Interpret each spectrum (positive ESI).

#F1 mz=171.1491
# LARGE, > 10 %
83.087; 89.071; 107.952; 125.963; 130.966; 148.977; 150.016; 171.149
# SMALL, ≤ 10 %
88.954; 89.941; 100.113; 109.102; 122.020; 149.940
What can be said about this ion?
Ion formula C9H19N2O+; adduct and structure open. This scan alone may not settle the call. Much of the strong signal is not assigned to this ion. RT 135 s.

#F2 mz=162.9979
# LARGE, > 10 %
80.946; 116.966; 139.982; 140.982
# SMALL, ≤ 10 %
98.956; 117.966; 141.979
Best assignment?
Reads as inorganic or metal-containing ion. Estimated probability 0.80. RT 134 s.

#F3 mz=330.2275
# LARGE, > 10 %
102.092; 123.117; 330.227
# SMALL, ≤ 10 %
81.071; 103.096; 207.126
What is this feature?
Likely formula C17H31NO5 ([M+H]+, ion C17H32NO5+). Likely class: Fatty Acyls. This scan alone may not settle the call. Estimated probability 0.84. RT 136 s.
Possible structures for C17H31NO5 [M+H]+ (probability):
- CCOC(=O)CCC(=O)OC1CC(C)(C)N(CCO)C(C)(C)C1 (in silico) (0.16)
- CCOC(=O)CCC(=O)OC(C)N1C(C)(C)CC(O)CC1(C)C (0.03)
- not listed (0.81)
Annotated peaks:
- m/z 81.071 C6H9+
- m/z 102.092 C5H12NO+
- m/z 123.117 C9H15+
- m/z 330.227 C17H32NO5+ precursor

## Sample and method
Listed for the study as a whole: Homo sapiens, environmental samples
Instrument: Orbitrap (Q-Exactive)
Study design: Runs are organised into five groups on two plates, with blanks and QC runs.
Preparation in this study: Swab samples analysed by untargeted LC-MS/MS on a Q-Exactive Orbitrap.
Material: swab
Repository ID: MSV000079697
